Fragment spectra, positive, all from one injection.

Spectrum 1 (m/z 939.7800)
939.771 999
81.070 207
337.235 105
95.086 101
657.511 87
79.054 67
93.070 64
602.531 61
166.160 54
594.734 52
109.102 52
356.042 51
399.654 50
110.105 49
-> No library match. No formula scored well. Low-mass fragments fit 166.160 C11H20N+, 109.102 C8H13+, 95.086 C7H11+, 93.070 C7H9+, 81.070 C6H9+, 79.054 C6H7+. RT 21.9 min.

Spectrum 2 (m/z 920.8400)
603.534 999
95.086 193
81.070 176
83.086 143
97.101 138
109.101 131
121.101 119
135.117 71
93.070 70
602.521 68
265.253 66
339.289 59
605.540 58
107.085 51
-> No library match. No formula scored well. Low-mass fragments fit 135.117 C10H15+, 121.101 C9H13+, 109.101 C8H13+, 107.085 C8H11+, 97.101 C7H13+, 95.086 C7H11+, 93.070 C7H9+, 83.086 C6H11+, 81.070 C6H9+. RT 21.9 min.

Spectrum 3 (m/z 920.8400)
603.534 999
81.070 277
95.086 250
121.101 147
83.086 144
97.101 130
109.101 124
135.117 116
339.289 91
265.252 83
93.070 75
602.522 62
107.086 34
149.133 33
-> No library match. No formula scored well. Low-mass fragments fit 135.117 C10H15+, 121.101 C9H13+, 109.101 C8H13+, 97.101 C7H13+, 95.086 C7H11+, 93.070 C7H9+, 83.086 C6H11+, 81.070 C6H9+. RT 22.0 min.

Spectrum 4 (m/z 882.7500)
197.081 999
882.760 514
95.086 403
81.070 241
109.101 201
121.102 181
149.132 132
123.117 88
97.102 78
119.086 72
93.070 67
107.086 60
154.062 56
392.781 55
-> Tentative composition C54H101NNaO6+. This ion alone may not settle the call. (p = 0.64). RT 22.0 min.
Assigned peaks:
  81.070 C6H9+
  93.070 C7H9+
  95.086 C7H11+
  97.102 C7H13+
  107.086 C8H11+
  109.101 C8H13+
  119.086 C9H11+
  121.102 C9H13+
  123.117 C9H15+
  149.132 C11H17+
  154.062 C9H9NNa+
  197.081 C10H13O4+
  882.760 C54H101NNaO6+ (precursor)

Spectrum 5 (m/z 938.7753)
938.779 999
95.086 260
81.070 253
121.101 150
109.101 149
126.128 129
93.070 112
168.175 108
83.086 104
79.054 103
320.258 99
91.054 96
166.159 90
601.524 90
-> Tentative composition C57H105NNaO7+. This ion alone may not settle the call. (p = 0.56). RT 22.0 min.
Assigned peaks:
  79.054 C6H7+
  81.070 C6H9+
  83.086 C6H11+
  91.054 C7H7+
  93.070 C7H9+
  95.086 C7H11+
  109.101 C8H13+
  121.101 C9H13+
  126.128 C8H16N+
  166.159 C11H20N+
  168.175 C11H22N+
  938.779 C57H105NNaO7+ (precursor)

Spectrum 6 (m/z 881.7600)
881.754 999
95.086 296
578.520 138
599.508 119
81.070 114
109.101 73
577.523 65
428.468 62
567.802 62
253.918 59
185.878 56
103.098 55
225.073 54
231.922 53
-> C55H102NaO6+; most likely C55H102O6 as [M+Na]+. No structure assigned. Class: Glycerolipids. This scan alone may not settle the call. (p = 0.84). RT 22.0 min.
Assigned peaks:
  81.070 C6H9+
  95.086 C7H11+
  109.101 C8H13+
  225.073 C9H14NaO5+
  577.523 C37H69O4+
  599.508 C39H67O4+
  881.754 C55H102NaO6+ (precursor)

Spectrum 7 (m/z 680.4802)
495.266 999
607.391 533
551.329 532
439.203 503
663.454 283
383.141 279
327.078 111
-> [M+NH4]+ of C42H63O4P, probably Tris(2,4-di-tert-butylphenyl)phosphate, CC(C)(C)c1ccc(OP(=O)(Oc2ccc(C(C)(C)C)cc2C(C)(C)C)Oc2ccc(C(C)(C)C)cc2C(C)(C)C)c(C(C)(C)C)c1. (p = 0.84). RT 22.0 min.
Structure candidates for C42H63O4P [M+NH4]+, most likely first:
  Tris(2,4-di-tert-butylphenyl)phosphate, CC(C)(C)c1ccc(OP(=O)(Oc2ccc(C(C)(C)C)cc2C(C)(C)C)Oc2ccc(C(C)(C)C)cc2C(C)(C)C)c(C(C)(C)C)c1: 0.84
  not listed: 0.16
Assigned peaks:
  327.078 C18H16O4P+
  383.141 C22H24O4P+
  439.203 C26H32O4P+
  495.266 C30H40O4P+
  551.329 C34H48O4P+
  607.391 C38H56O4P+ (C4H11N lost)
  663.454 C42H64O4P+ (NH3 lost)

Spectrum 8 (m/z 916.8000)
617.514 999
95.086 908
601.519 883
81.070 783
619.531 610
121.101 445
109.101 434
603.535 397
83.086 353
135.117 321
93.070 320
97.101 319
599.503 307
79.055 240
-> Tentative composition C57H106NO7+. RT 22.0 min.
Assigned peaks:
  79.055 C6H7+
  81.070 C6H9+
  83.086 C6H11+
  93.070 C7H9+
  95.086 C7H11+
  97.101 C7H13+
  109.101 C8H13+
  121.101 C9H13+
  135.117 C10H15+
  599.503 C39H67O4+
  601.519 C39H69O4+
  603.535 C39H71O4+
  617.514 C39H69O5+
  619.531 C39H71O5+

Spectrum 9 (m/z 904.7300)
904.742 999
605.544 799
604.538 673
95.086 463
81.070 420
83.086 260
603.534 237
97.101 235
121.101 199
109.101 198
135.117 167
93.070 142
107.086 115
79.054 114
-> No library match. No formula scored well. Low-mass fragments fit 135.117 C10H15+, 121.101 C9H13+, 109.101 C8H13+, 107.086 C8H11+, 97.101 C7H13+, 95.086 C7H11+, 93.070 C7H9+, 83.086 C6H11+, 81.070 C6H9+, 79.054 C6H7+. RT 22.0 min.

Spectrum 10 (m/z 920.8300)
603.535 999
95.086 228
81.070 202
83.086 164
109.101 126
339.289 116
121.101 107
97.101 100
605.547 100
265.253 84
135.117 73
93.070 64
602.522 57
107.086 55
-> C57H110NO7+; most likely C57H106O7 as [M+NH4]+. No structure assigned. (p = 0.80). RT 22.0 min.
Assigned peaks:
  81.070 C6H9+
  83.086 C6H11+
  93.070 C7H9+
  95.086 C7H11+
  97.101 C7H13+
  107.086 C8H11+
  109.101 C8H13+
  121.101 C9H13+
  135.117 C10H15+
  265.253 C18H33O+
  339.289 C21H39O3+
  603.535 C39H71O4+
  605.547 C39H73O4+

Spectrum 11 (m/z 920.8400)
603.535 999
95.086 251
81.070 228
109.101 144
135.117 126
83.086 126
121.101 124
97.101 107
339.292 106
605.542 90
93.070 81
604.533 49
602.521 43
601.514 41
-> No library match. No formula scored well. Low-mass fragments fit 135.117 C10H15+, 121.101 C9H13+, 109.101 C8H13+, 97.101 C7H13+, 95.086 C7H11+, 93.070 C7H9+, 83.086 C6H11+, 81.070 C6H9+. RT 22.1 min.

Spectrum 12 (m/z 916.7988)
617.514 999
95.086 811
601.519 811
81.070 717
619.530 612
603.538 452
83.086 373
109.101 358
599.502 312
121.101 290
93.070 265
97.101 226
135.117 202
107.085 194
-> Tentative composition C57H106NO7+. RT 22.1 min.
Assigned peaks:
  81.070 C6H9+
  83.086 C6H11+
  93.070 C7H9+
  95.086 C7H11+
  97.101 C7H13+
  107.085 C8H11+
  109.101 C8H13+
  121.101 C9H13+
  135.117 C10H15+
  599.502 C39H67O4+
  601.519 C39H69O4+
  603.538 C39H71O4+
  617.514 C39H69O5+
  619.530 C39H71O5+

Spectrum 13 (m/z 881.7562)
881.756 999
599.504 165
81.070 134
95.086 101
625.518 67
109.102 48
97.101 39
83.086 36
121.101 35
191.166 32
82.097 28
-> C55H102NaO6+; most likely C55H102O6 as [M+Na]+. No structure assigned. Class: Glycerolipids. This scan alone may not settle the call. (p = 0.83). RT 22.1 min.
Assigned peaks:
  81.070 C6H9+
  83.086 C6H11+
  95.086 C7H11+
  97.101 C7H13+
  109.102 C8H13+
  121.101 C9H13+
  625.518 C39H70NaO4+
  881.756 C55H102NaO6+ (precursor)

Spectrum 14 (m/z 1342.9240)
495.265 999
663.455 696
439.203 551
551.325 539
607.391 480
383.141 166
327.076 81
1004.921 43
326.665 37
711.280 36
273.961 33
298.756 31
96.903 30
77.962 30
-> C84H130NO8P2+; most likely C42H63O4P as [2M+NH4]+. No structure assigned. This ion alone may not settle the call. (p = 0.76). RT 22.1 min.
Assigned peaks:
  327.076 C11H21O7P2+

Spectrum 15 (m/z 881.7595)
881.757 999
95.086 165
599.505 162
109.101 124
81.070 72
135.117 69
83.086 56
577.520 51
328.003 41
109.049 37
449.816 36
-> C55H102NaO6+; most likely C55H102O6 as [M+Na]+. No structure assigned. Class: Glycerolipids. This scan alone may not settle the call. (p = 0.83). RT 22.1 min.
Assigned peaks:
  81.070 C6H9+
  83.086 C6H11+
  95.086 C7H11+
  109.049 C3H9O4+
  109.101 C8H13+
  135.117 C10H15+
  881.757 C55H102NaO6+ (precursor)

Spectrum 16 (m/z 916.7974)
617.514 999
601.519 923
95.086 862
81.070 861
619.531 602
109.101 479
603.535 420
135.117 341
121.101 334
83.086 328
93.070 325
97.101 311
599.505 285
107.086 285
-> Tentative composition C57H106NO7+. RT 22.2 min.
Assigned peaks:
  81.070 C6H9+
  83.086 C6H11+
  93.070 C7H9+
  95.086 C7H11+
  97.101 C7H13+
  107.086 C8H11+
  109.101 C8H13+
  121.101 C9H13+
  135.117 C10H15+
  599.505 C39H67O4+
  601.519 C39H69O4+
  603.535 C39H71O4+
  617.514 C39H69O5+
  619.531 C39H71O5+

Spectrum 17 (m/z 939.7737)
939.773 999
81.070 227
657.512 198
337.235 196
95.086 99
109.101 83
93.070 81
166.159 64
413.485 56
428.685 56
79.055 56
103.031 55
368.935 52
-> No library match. No formula scored well. Low-mass fragments fit 166.159 C11H20N+, 109.101 C8H13+, 95.086 C7H11+, 93.070 C7H9+, 81.070 C6H9+, 79.055 C6H7+. RT 22.2 min.

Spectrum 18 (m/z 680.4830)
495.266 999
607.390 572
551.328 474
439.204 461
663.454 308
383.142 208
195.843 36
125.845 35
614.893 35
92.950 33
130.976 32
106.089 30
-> [M+NH4]+ of C42H63O4P, probably Tris(2,4-di-tert-butylphenyl)phosphate, CC(C)(C)c1ccc(OP(=O)(Oc2ccc(C(C)(C)C)cc2C(C)(C)C)Oc2ccc(C(C)(C)C)cc2C(C)(C)C)c(C(C)(C)C)c1. Class: Organic phosphoric acids and derivatives. (p = 0.83). RT 22.2 min.
Structure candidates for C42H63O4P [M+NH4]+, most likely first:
  Tris(2,4-di-tert-butylphenyl)phosphate, CC(C)(C)c1ccc(OP(=O)(Oc2ccc(C(C)(C)C)cc2C(C)(C)C)Oc2ccc(C(C)(C)C)cc2C(C)(C)C)c(C(C)(C)C)c1: 0.83
  not listed: 0.17
Assigned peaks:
  383.142 C22H24O4P+
  439.204 C26H32O4P+
  495.266 C30H40O4P+
  551.328 C34H48O4P+
  607.390 C38H56O4P+ (C4H11N lost)
  663.454 C42H64O4P+ (NH3 lost)

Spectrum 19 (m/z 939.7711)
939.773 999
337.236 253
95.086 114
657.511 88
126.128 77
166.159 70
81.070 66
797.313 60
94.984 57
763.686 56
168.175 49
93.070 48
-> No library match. No formula scored well. Low-mass fragments fit 168.175 C11H22N+, 166.159 C11H20N+, 126.128 C8H16N+, 95.086 C7H11+, 93.070 C7H9+, 81.070 C6H9+. RT 22.2 min.

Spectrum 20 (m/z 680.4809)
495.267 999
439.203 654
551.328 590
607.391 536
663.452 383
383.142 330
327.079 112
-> [M+NH4]+ of C42H63O4P, probably Tris(2,4-di-tert-butylphenyl)phosphate, CC(C)(C)c1ccc(OP(=O)(Oc2ccc(C(C)(C)C)cc2C(C)(C)C)Oc2ccc(C(C)(C)C)cc2C(C)(C)C)c(C(C)(C)C)c1. (p = 0.84). RT 22.2 min.
Structure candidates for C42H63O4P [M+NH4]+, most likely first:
  Tris(2,4-di-tert-butylphenyl)phosphate, CC(C)(C)c1ccc(OP(=O)(Oc2ccc(C(C)(C)C)cc2C(C)(C)C)Oc2ccc(C(C)(C)C)cc2C(C)(C)C)c(C(C)(C)C)c1: 0.84
  not listed: 0.16
Assigned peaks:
  383.142 C22H24O4P+
  439.203 C26H32O4P+
  495.267 C30H40O4P+
  551.328 C34H48O4P+
  607.391 C38H56O4P+ (C4H11N lost)
  663.452 C42H64O4P+ (NH3 lost)

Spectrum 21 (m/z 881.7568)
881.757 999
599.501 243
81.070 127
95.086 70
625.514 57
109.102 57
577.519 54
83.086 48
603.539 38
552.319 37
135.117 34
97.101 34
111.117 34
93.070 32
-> C55H102NaO6+; most likely C55H102O6 as [M+Na]+. No structure assigned. Class: Glycerolipids. This scan alone may not settle the call. (p = 0.86). RT 22.2 min.
Assigned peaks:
  81.070 C6H9+
  83.086 C6H11+
  93.070 C7H9+
  95.086 C7H11+
  97.101 C7H13+
  109.102 C8H13+
  111.117 C8H15+
  135.117 C10H15+
  603.539 C39H71O4+
  625.514 C39H70NaO4+
  881.757 C55H102NaO6+ (precursor)

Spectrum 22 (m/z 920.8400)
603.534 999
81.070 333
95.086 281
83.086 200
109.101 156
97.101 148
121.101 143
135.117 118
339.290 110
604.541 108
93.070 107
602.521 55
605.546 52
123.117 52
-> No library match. No formula scored well. Low-mass fragments fit 135.117 C10H15+, 123.117 C9H15+, 121.101 C9H13+, 109.101 C8H13+, 97.101 C7H13+, 95.086 C7H11+, 93.070 C7H9+, 83.086 C6H11+, 81.070 C6H9+. RT 22.2 min.

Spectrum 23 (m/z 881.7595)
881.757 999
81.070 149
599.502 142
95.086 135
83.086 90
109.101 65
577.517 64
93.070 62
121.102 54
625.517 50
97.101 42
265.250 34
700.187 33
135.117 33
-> C55H102NaO6+; most likely C55H102O6 as [M+Na]+. No structure assigned. Class: Glycerolipids. This scan alone may not settle the call. (p = 0.81). RT 22.3 min.
Assigned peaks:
  81.070 C6H9+
  83.086 C6H11+
  93.070 C7H9+
  95.086 C7H11+
  97.101 C7H13+
  109.101 C8H13+
  121.102 C9H13+
  135.117 C10H15+
  265.250 C16H34NaO+
  625.517 C39H70NaO4+
  881.757 C55H102NaO6+ (precursor)

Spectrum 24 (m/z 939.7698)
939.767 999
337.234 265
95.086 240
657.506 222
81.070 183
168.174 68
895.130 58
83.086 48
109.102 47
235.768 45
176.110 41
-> Tentative composition C57H104NaO8+. RT 22.3 min.
Assigned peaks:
  81.070 C6H9+
  83.086 C6H11+
  95.086 C7H11+
  109.102 C8H13+
  337.234 C18H34NaO4+
  939.767 C57H104NaO8+ (precursor)

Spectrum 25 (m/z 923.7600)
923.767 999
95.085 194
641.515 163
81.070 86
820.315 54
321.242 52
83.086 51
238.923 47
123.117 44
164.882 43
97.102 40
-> Tentative composition C57H102NaO7+. RT 22.3 min.

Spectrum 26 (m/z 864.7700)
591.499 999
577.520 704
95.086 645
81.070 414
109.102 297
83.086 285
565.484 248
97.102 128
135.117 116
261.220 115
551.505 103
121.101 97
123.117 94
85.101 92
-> Tentative composition C53H102NO7+. RT 22.3 min.
Assigned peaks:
  81.070 C6H9+
  83.086 C6H11+
  85.101 C6H13+
  95.086 C7H11+
  97.102 C7H13+
  109.102 C8H13+
  121.101 C9H13+
  123.117 C9H15+
  135.117 C10H15+
  551.505 C35H67O4+
  565.484 C35H65O5+
  577.520 C37H69O4+
  591.499 C37H67O5+

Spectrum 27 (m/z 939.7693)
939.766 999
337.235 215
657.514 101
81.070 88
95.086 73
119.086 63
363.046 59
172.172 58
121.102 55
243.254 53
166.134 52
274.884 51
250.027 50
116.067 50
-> Tentative composition C57H104NaO8+. RT 22.3 min.
Assigned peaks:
  81.070 C6H9+
  95.086 C7H11+
  119.086 C9H11+
  121.102 C9H13+
  337.235 C18H34NaO4+
  657.514 C41H69O6+
  939.766 C57H104NaO8+ (precursor)

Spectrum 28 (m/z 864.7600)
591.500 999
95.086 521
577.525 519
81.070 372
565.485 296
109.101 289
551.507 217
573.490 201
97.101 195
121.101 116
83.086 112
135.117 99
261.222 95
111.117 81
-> Tentative composition C53H102NO7+. RT 22.3 min.
Assigned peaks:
  81.070 C6H9+
  83.086 C6H11+
  95.086 C7H11+
  97.101 C7H13+
  109.101 C8H13+
  111.117 C8H15+
  121.101 C9H13+
  135.117 C10H15+
  261.222 C18H29O+
  551.507 C35H67O4+
  565.485 C35H65O5+
  591.500 C37H67O5+

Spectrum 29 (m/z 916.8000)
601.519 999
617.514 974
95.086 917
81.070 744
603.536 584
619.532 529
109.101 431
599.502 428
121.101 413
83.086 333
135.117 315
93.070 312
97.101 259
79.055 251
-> Tentative composition C57H106NO7+. RT 22.3 min.
Assigned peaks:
  79.055 C6H7+
  81.070 C6H9+
  83.086 C6H11+
  93.070 C7H9+
  95.086 C7H11+
  97.101 C7H13+
  109.101 C8H13+
  121.101 C9H13+
  135.117 C10H15+
  599.502 C39H67O4+
  601.519 C39H69O4+
  603.536 C39H71O4+
  617.514 C39H69O5+
  619.532 C39H71O5+

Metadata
Organism: Fusarium culmorum and Serratia plymuthica
MS platform: Q-Exactive
Preparation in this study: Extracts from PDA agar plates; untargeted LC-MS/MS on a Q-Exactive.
Medium: PDA agar
Treatment: co-culture interaction zone
Title: Fusarium - Serratia Interaction
Keywords: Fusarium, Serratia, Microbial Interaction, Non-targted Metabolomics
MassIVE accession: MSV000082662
